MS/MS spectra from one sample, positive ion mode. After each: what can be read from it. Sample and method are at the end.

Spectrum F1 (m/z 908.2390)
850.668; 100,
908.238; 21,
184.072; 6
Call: Reads as siloxane background ion. A better scan would help confirm this. RT = 7.9 min

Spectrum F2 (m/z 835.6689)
835.668; 100 [C47H93N2NaO6P+ precursor],
776.596; 21 [C44H84NNaO6P+],
652.602; 11
Call: [M+Na]+ of SM 42:2;O2, C47H93N2O6P. RT = 7.9 min

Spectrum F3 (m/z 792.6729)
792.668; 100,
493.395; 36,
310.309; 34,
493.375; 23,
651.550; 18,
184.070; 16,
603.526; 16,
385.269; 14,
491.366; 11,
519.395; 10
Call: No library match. No formula scored well. RT = 8.5 min

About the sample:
Sample metadata: method: reversed-phase LC-MS positive mode QTOF; run type: pooled QC
Project: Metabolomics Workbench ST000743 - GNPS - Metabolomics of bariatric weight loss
Tags: Metabolomics Workbench, ST000743, MS analysis
Repository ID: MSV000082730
